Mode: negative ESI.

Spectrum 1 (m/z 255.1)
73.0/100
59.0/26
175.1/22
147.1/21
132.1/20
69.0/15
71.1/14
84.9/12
Composition C13H19O5-; not identified further.

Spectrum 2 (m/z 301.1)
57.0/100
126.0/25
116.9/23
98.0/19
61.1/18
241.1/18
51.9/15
Composition C14H21O7-; not identified further. A better scan would help confirm this.

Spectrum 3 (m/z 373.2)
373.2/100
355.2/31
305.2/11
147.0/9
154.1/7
Tentative composition C21H25O6-.

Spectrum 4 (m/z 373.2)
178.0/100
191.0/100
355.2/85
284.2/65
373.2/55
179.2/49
Composition C21H25O6-; not identified further.

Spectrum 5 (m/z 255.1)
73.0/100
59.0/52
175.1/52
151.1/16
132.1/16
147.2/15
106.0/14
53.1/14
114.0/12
Composition C13H19O5-; not identified further.

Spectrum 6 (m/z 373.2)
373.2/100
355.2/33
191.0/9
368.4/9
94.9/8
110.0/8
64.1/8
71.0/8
Tentative composition C21H25O6-.

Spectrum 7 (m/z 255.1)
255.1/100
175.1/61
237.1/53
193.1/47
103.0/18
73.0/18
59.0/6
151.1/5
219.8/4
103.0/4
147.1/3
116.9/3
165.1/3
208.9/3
Composition C13H19O5-; not identified further.

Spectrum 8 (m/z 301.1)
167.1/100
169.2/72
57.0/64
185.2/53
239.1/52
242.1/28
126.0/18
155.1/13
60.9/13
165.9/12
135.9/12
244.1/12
Composition C14H21O7-; not identified further.

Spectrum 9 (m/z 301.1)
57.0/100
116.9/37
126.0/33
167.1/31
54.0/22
Composition C14H21O7-; not identified further. A better scan would help confirm this.

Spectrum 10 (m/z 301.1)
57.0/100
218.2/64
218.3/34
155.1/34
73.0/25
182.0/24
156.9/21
Composition C14H21O7-; not identified further. A better scan would help confirm this.

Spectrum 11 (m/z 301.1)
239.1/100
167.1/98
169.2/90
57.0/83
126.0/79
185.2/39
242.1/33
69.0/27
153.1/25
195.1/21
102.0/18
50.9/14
Composition C14H21O7-; not identified further.

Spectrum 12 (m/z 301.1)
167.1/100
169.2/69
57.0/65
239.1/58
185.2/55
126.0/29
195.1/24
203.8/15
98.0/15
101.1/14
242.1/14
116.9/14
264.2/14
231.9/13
Composition C14H21O7-; not identified further.

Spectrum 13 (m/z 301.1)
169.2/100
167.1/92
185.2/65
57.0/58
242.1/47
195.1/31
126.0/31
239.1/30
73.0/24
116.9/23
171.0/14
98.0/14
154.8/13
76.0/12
Tentatively 3-hydroxy-4-octyl-5-oxooxolane-2,3-dicarboxylic acid, CCCCCCCCC1C(=O)OC(C(=O)O)C1(O)C(=O)O (C14H22O7, [M-H]-).
Chance of each structure for C14H22O7 [M-H]-: 3-hydroxy-4-octyl-5-oxooxolane-2,3-dicarboxylic acid, CCCCCCCCC1C(=O)OC(C(=O)O)C1(O)C(=O)O 0.56; other 0.44

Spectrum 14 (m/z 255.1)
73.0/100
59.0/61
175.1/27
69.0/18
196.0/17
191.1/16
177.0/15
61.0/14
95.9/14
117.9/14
Composition C13H19O5-; not identified further.

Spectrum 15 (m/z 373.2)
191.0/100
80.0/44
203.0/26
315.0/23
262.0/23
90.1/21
C21H25O6-; most likely C21H26O6 as [M-H]-. No structure assigned.

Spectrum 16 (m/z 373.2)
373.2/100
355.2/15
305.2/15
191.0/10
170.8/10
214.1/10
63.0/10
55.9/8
Tentative composition C21H25O6-.

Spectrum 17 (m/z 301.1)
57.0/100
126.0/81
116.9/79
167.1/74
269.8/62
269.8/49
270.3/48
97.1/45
Composition C14H21O7-; not identified further. A better scan would help confirm this.

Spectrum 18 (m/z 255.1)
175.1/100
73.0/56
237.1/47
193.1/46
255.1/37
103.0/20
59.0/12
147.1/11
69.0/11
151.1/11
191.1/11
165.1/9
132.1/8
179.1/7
Composition C13H19O5-; not identified further.

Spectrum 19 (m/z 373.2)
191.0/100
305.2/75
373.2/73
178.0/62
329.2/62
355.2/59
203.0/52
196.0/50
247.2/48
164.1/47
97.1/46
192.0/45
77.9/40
Tentative composition C21H25O6-.

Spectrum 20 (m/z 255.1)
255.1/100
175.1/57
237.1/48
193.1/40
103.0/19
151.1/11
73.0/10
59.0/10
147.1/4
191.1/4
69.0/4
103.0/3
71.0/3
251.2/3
Composition C13H19O5-; not identified further.

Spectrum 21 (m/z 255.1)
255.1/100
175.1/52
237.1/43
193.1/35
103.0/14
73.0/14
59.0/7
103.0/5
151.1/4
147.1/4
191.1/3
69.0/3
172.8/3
Composition C13H19O5-; not identified further.

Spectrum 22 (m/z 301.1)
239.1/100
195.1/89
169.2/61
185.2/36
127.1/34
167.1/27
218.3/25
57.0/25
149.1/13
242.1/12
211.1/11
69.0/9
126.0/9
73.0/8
Tentatively 3-hydroxy-4-octyl-5-oxooxolane-2,3-dicarboxylic acid, CCCCCCCCC1C(=O)OC(C(=O)O)C1(O)C(=O)O (C14H22O7, [M-H]-).
Chance of each structure for C14H22O7 [M-H]-: 3-hydroxy-4-octyl-5-oxooxolane-2,3-dicarboxylic acid, CCCCCCCCC1C(=O)OC(C(=O)O)C1(O)C(=O)O 0.57; other 0.43

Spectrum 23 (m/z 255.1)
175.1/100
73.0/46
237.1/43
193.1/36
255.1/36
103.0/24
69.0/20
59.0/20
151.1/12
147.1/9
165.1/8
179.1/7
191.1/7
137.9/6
Composition C13H19O5-; not identified further.

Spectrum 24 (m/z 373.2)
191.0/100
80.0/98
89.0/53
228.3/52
Composition C21H25O6-; not identified further. A better scan would help confirm this.

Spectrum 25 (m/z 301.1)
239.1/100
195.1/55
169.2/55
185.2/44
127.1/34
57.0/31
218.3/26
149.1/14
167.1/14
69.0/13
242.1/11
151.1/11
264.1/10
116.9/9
Tentatively 3-hydroxy-4-octyl-5-oxooxolane-2,3-dicarboxylic acid, CCCCCCCCC1C(=O)OC(C(=O)O)C1(O)C(=O)O (C14H22O7, [M-H]-).

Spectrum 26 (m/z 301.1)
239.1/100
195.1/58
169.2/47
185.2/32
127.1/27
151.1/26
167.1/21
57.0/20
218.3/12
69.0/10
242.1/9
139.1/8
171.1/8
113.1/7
Tentatively 3-hydroxy-4-octyl-5-oxooxolane-2,3-dicarboxylic acid, CCCCCCCCC1C(=O)OC(C(=O)O)C1(O)C(=O)O (C14H22O7, [M-H]-).
Chance of each structure for C14H22O7 [M-H]-: 3-hydroxy-4-octyl-5-oxooxolane-2,3-dicarboxylic acid, CCCCCCCCC1C(=O)OC(C(=O)O)C1(O)C(=O)O 0.58; other 0.42

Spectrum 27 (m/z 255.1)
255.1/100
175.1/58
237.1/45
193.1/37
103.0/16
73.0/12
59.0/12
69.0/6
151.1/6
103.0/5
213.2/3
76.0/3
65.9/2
Composition C13H19O5-; not identified further.

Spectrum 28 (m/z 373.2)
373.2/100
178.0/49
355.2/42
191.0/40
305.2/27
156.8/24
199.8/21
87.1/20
Tentative composition C21H25O6-.

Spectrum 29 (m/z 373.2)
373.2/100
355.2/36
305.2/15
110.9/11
Composition C21H25O6-; not identified further.
